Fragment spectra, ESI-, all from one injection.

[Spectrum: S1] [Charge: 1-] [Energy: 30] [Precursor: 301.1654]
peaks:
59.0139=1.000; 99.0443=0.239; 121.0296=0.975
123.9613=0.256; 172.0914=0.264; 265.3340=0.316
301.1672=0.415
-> Ion formula C15H25O6-; adduct and structure open. A better scan would help confirm this. The spectrum may be mixed. Retention time: 1159 s.
Peak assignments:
- 59.0139 C2H3O2-
- 99.0443 C5H7O2-
- 121.0296 C7H5O2-
- 301.1672 C15H25O6- (precursor)

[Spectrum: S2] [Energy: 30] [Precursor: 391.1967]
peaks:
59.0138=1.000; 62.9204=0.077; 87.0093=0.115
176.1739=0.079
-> Ion formula probably C18H31O9-. The spectrum may be mixed. Retention time: 1159 s.
Peak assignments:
- 59.0138 C2H3O2-
- 87.0093 C3H3O3-

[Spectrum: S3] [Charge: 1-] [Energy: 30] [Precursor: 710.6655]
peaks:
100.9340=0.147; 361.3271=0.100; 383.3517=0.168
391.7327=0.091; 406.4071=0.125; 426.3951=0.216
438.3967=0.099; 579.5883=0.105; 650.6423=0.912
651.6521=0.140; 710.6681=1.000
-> Ion formula C44H88NO5-; adduct and structure open. Retention time: 1159 s.

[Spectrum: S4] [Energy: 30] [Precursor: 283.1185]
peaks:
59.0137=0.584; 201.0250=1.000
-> Ion formula C14H19O6-; adduct and structure open. A better scan would help confirm this. The spectrum may be mixed. Retention time: 1159 s.

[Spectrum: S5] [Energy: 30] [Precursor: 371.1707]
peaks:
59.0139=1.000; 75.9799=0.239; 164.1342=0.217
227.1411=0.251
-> Ion formula C18H27O8-; adduct and structure open. A better scan would help confirm this. The spectrum may be mixed. Retention time: 1160 s.
Peak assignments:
- 59.0139 C2H3O2-

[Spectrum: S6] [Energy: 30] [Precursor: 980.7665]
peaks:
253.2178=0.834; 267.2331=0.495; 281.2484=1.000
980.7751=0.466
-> Ion formula probably C57H107NO9P-. Retention time: 1160 s.
Peak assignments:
- 253.2178 C16H29O2-
- 267.2331 C17H31O2-
- 281.2484 C18H33O2-
- 980.7751 C57H107NO9P- (precursor)
Chance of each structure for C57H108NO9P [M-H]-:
- CCCCCCC=CCCCCCCCC(=O)OC(COC(=O)CCCCCCCC=CCCCCCCCC)COP(=O)(O)OCCNC(=O)CCCCCCCCCCCCCCCCC, p=0.06
- CCCCCCC=CCCCCCCCC(=O)OCC(COP(=O)(O)OCCNC(=O)CCCCCCCCCCCCCCCCC)OC(=O)CCCCC=CCCCCCCCCCCC, p=0.04
- CCCCCCCCC=CCCCCCCCCCCCCCCCC(=O)OC(COC(=O)CCCCC=CCCCCCCCCCCC)COP(=O)(O)OCCNC(=O)CCCCCCC, p=0.03
- something else, p=0.87

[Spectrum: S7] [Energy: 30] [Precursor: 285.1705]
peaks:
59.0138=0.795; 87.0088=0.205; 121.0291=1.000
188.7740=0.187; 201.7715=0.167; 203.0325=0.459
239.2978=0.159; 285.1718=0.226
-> Ion formula probably C15H25O5-. The spectrum may be mixed. Retention time: 1160 s.
Peak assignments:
- 59.0138 C2H3O2-
- 87.0088 C3H3O3-
- 121.0291 C7H5O2-
- 285.1718 C15H25O5- (precursor)

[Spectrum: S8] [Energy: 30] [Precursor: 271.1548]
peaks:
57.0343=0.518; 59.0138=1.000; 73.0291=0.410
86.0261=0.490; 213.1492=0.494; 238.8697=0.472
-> Ion formula probably C14H23O5-. The spectrum may be mixed. Retention time: 1160 s.
Peak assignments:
- 57.0343 C3H5O-
- 59.0138 C2H3O2-
- 73.0291 C3H5O2-
- 213.1492 C12H21O3-

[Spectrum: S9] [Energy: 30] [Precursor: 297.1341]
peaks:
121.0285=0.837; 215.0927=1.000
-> Ion formula C15H21O6-; adduct and structure open. A better scan would help confirm this. The spectrum may be mixed. Retention time: 1160 s.
Peak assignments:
- 215.0927 C10H15O5-

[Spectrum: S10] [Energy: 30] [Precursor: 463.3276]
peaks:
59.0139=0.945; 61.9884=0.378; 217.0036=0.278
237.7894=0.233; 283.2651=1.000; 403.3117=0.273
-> Ion formula probably C24H47O8-. This ion alone may not settle the call. The spectrum may be mixed. Retention time: 1160 s.
Peak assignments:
- 59.0139 C2H3O2-
- 283.2651 C18H35O2-

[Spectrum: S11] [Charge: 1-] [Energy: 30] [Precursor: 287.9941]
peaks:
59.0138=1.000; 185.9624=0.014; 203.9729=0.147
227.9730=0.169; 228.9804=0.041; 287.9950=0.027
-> Precursor loses C2H4O2 to 227.9730. Formula candidates: C8H8N3O5P2- (90% of fragment height). If right, neutral C8H9N3O5P2, [M-H]-. Assuming C8H8N3O5P2-: main product ions: 227.9730 C6H4N3O3P2-, 203.9729 C4H4N3O3P2-, 59.0138 C2H3O2-. Retention time: 1160 s.

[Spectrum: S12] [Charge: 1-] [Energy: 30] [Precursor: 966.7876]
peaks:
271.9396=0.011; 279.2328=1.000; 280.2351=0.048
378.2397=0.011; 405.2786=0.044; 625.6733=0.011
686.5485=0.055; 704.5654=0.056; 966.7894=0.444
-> Tentatively CCCCCC=CCC=CCCCCCCCC(=O)OC(COCCCCCCCCCCCCCCCCCC)COP(=O)(O)OCCNC(=O)CCCCCCCCCCCCCCC or a related isomer (C57H110NO8P, [M-H]-). Class: Glycerophospholipids. Retention time: 1160 s.
Peak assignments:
- 279.2328 C18H31O2-
- 686.5485 C39H77NO6P-
- 966.7894 C57H109NO8P- (precursor)
Chance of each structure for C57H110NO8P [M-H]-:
- CCCCCC=CCC=CCCCCCCCC(=O)OC(COCCCCCCCCCCCCCCCCCC)COP(=O)(O)OCCNC(=O)CCCCCCCCCCCCCCC, p=0.28
- CCCCCCC=CC=CCCCCCCCC(=O)OC(COCCCCCCCCCCCCCCCC)COP(=O)(O)OCCNC(=O)CCCCCCCCCCCCCCCCC, p=0.04
- CCCCCC=CCC=CCCCCCCCC(=O)OC(COCCCCCCCCCCCCCCCCCCCC)COP(=O)(O)OCCNC(=O)CCCCCCCCCCCCC, p=0.03
- something else, p=0.65

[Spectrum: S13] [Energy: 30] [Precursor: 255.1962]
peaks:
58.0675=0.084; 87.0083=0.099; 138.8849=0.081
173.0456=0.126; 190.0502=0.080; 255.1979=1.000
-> Ion formula probably C15H27O3-. The spectrum may be mixed. Retention time: 1161 s.

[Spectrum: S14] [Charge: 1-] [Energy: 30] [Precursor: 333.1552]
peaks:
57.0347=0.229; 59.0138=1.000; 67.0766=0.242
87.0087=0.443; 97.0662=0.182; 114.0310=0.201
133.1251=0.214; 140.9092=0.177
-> Ion formula probably C15H25O8-. Retention time: 1161 s.
Peak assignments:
- 57.0347 C3H5O-
- 59.0138 C2H3O2-
- 87.0087 C3H3O3-
- 97.0662 C6H9O-

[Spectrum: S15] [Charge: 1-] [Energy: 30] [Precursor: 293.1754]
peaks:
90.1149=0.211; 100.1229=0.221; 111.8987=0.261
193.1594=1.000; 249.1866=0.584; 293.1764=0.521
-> C17H25O4-; most likely C17H26O4 as [M-H]-. No structure assigned. Retention time: 1161 s.
Peak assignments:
- 193.1594 C13H21O-
- 249.1866 C16H25O2-
- 293.1764 C17H25O4- (precursor)

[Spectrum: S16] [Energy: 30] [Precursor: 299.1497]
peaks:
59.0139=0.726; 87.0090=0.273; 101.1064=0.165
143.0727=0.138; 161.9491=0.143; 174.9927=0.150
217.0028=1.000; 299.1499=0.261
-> Ion formula probably C15H23O6-. This ion alone may not settle the call. The spectrum may be mixed. Retention time: 1161 s.

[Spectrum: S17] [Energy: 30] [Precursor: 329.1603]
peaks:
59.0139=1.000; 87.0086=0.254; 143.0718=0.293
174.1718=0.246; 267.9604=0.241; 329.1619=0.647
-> Ion formula probably C16H25O7-. The spectrum may be mixed. Retention time: 1161 s.
Peak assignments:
- 59.0139 C2H3O2-
- 87.0086 C3H3O3-
- 143.0718 C7H11O3-
- 329.1619 C16H25O7- (precursor)

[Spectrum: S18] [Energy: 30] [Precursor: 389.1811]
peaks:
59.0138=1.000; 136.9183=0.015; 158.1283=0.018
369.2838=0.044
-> Ion formula probably C18H29O9-. The spectrum may be mixed. Retention time: 1161 s.
Peak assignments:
- 59.0138 C2H3O2-

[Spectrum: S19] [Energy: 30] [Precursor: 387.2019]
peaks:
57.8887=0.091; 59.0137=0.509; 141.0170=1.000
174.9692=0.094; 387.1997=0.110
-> Ion formula probably C19H31O8-. This ion alone may not settle the call. Much of the strong signal is not assigned to this ion. The spectrum may be mixed. Retention time: 1161 s.

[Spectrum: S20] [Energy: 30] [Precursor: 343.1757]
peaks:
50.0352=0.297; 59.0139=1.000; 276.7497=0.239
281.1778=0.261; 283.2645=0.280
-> Ion formula C17H27O7-; adduct and structure open. The spectrum may be mixed. Retention time: 1161 s.

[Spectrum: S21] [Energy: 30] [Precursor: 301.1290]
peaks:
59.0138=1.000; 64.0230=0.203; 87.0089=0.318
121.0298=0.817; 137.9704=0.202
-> Ion formula probably C14H21O7-. The spectrum may be mixed. Retention time: 1161 s.
Peak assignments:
- 59.0138 C2H3O2-
- 87.0089 C3H3O3-
- 121.0298 C7H5O2-

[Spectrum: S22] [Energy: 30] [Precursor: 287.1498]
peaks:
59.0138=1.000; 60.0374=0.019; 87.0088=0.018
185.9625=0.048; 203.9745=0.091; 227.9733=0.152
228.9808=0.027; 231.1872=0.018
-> Ion formula probably C14H23O6-. The spectrum may be mixed. Retention time: 1162 s.
Peak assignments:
- 59.0138 C2H3O2-

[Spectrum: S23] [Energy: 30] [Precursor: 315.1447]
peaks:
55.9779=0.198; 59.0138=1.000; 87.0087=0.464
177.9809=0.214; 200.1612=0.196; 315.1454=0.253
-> Ion formula C15H23O7-; adduct and structure open. A better scan would help confirm this. Retention time: 1162 s.
Peak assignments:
- 59.0138 C2H3O2-
- 87.0087 C3H3O3-
- 315.1454 C15H23O7- (precursor)

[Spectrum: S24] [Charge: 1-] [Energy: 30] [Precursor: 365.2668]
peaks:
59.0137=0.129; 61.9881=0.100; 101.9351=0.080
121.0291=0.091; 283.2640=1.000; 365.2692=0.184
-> Ion formula probably C20H38NaO4-. This ion alone may not settle the call. Retention time: 1162 s.
Peak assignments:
- 59.0137 C2H3O2-
- 283.2640 C18H35O2-
- 365.2692 C20H38NaO4- (precursor)

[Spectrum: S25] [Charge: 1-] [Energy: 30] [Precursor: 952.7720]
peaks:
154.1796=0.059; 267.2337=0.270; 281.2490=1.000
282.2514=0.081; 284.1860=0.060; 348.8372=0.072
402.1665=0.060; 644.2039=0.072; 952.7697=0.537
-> Ion formula probably C56H107NO8P-. Retention time: 1162 s.
Peak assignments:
- 267.2337 C17H31O2-
- 281.2490 C18H33O2-
- 284.1860 C15H26NO4-
- 952.7697 C56H107NO8P- (precursor)

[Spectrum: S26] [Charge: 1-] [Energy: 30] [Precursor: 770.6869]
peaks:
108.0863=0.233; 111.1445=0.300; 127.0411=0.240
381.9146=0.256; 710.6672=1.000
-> Ion formula probably C46H92NO7-. Retention time: 1163 s.

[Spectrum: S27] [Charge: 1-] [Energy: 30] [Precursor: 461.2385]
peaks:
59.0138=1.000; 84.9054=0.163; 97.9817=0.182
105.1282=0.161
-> Ion formula probably C22H37O10-. The spectrum may be mixed. Retention time: 1163 s.
Peak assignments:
- 59.0138 C2H3O2-

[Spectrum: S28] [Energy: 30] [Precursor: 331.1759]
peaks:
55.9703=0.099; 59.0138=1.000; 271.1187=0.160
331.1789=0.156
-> Ion formula probably C16H27O7-. The spectrum may be mixed. Retention time: 1163 s.
Peak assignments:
- 59.0138 C2H3O2-
- 271.1187 C13H19O6-
- 331.1789 C16H27O7- (precursor)

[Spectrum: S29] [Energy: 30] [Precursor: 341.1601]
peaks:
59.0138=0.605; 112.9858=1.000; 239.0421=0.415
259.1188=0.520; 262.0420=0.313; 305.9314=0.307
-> Ion formula probably C17H25O7-. A better scan would help confirm this. Much of the strong signal is not assigned to this ion. The spectrum may be mixed. Retention time: 1163 s.

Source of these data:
Organism or sample type: Caenorhabditis elegans
Acquired on: Thermo Orbitrap ID-X Tribrid
Method: negative mode lipidomics, C18
Medium: NGM plates with OP50, 51 mM NaCl
Time: day 1 adult
Genotype: osm-8(dr170) mutant
Material: whole worms (day 1 adults)
Sample metadata: sample source: C.Elegans tissue
Project: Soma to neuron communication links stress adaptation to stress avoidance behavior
